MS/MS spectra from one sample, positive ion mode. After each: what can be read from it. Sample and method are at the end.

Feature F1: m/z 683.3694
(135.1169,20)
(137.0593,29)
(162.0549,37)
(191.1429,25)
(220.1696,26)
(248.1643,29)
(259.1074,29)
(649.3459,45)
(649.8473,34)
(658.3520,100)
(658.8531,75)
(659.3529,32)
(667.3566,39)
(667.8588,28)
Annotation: Fragments with one fitting formula: 135.1169 C10H15+. RT 481 s.

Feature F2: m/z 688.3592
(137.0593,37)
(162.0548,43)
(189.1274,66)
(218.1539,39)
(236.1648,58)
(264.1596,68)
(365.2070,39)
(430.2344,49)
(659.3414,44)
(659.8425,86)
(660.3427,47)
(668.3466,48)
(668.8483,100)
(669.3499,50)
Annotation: No confident match or formula. RT 488 s.

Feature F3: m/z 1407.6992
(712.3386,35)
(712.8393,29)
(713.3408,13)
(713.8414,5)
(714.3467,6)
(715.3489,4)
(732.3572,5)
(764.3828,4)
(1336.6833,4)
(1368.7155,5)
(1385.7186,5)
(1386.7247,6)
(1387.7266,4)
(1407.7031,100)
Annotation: Tentative composition C65H100N12NaO21+. Another ion of the same compound would help confirm this. RT 489 s.

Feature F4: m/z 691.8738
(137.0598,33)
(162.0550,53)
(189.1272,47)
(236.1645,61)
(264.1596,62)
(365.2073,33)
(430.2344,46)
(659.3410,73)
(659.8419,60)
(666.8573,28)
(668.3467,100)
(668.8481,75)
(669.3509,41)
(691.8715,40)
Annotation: Not annotated. RT 494 s.

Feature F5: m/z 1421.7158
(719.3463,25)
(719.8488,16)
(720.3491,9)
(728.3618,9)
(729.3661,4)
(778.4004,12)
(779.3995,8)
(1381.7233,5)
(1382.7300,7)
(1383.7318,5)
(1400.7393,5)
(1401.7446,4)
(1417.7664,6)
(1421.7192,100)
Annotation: Ion formula C66H102N12NaO21+; adduct and structure open. Another ion of the same compound would help confirm this. RT 498 s.

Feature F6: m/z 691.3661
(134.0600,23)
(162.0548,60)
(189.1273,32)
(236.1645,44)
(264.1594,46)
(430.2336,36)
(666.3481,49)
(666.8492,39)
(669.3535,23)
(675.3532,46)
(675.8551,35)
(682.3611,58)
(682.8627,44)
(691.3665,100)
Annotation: Unassigned. RT 499 s.

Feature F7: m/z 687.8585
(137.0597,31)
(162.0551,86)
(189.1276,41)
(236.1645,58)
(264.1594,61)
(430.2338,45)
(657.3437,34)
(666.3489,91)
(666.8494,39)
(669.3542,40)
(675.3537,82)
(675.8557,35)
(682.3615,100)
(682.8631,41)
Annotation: No annotation. RT 502 s.

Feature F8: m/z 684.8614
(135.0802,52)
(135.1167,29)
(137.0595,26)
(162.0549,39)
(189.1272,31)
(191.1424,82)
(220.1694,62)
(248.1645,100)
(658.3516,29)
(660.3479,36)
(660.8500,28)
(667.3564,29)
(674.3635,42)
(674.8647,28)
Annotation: Fragments with one fitting formula: 135.1167 C10H15+. RT 505 s.

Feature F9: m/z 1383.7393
(248.1644,26) = C15H22NO2+
(414.2390,20)
(432.2498,22)
(588.3395,24)
(728.3627,80)
(729.3663,32)
(746.3728,25)
(778.4006,74)
(779.4035,28)
(1315.6960,26)
(1316.6996,19) = C62H98N11O20+ (C4H5N lost)
(1365.7319,100) = C66H101N12O19+ (H2O lost)
(1366.7340,76) = C66H102N12O19+•
(1367.7356,32)
Annotation: Likely CC=C(NC(=O)C(NC(=O)CNC(=O)C(C)C(O)C=CC(C)=CC(C)CC)C(C)O)C(=O)NC(C(=O)NC1C(=O)NC(COC)C(=O)NCC(=O)NC(C)C(=O)N(C)C(C(C)O)C(=O)NC(C(OC)c2ccc(O)cc2)C(=O)N2CCCCC2C(=O)OC1C(C)C)C(C)C(C)C(N)=O or a close isomer (C66H102N12O20, [M+H]+). Class: Peptidomimetics. (p = 0.71). RT 509 s.
Ranked candidates for C66H102N12O20 [M+H]+: CC=C(NC(=O)C(NC(=O)CNC(=O)C(C)C(O)C=CC(C)=CC(C)CC)C(C)O)C(=O)NC(C(=O)NC1C(=O)NC(COC)C(=O)NCC(=O)NC(C)C(=O)N(C)C(C(C)O)C(=O)NC(C(OC)c2ccc(O)cc2)C(=O)N2CCCCC2C(=O)OC1C(C)C)C(C)C(C)C(N)=O 71%; none of these 29%

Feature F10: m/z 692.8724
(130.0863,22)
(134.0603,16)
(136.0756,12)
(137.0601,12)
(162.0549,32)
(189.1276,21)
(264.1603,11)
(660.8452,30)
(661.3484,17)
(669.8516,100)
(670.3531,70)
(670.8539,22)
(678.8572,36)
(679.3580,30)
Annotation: Mass differences fit CH4O to 660.8452. RT 549 s.

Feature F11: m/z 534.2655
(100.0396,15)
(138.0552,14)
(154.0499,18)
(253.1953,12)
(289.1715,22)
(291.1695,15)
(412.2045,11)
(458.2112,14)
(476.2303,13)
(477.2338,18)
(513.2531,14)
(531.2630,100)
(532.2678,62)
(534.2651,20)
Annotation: Fragments with one fitting formula: 100.0396 C4H6NO2+. RT 722 s.

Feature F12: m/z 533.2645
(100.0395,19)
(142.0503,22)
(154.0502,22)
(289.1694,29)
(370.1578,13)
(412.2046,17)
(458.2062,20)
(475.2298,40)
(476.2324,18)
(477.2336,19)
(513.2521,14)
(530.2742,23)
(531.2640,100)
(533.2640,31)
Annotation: Fragments with one fitting formula: 142.0503 C6H8NO3+, 100.0395 C4H6NO2+. RT 794 s.

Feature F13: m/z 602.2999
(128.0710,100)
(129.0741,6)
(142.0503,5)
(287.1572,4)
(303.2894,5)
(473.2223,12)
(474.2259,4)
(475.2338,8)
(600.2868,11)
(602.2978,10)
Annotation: Formula candidates: C29H48NO10S+ (100% of fragment height). Fragments with one fitting formula: 142.0503 C6H8NO3+. RT 823 s.

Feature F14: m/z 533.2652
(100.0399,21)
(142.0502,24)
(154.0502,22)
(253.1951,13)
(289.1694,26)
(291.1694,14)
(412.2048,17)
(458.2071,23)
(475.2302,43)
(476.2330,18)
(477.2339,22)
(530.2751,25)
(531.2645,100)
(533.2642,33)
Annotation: Fragments with one fitting formula: 142.0502 C6H8NO3+, 100.0399 C4H6NO2+. RT 827 s.

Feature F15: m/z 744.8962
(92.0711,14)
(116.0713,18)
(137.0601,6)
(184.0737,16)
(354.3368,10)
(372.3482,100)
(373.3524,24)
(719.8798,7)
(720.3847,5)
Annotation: Fragments with one fitting formula: 116.0713 C5H10NO2+, 92.0711 C3H10NO2+. RT 845 s.

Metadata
Organism: Corallistidae (sponge)
Study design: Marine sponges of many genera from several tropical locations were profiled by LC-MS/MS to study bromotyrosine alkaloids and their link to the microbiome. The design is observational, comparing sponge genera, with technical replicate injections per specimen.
Run details: extract: dichloromethane-methanol (1:1); method: C18 reversed phase, positive ESI, Bruker ImpactII Qq-TOF; material: frozen sponge tissue; setting: Solomon Islands
Title: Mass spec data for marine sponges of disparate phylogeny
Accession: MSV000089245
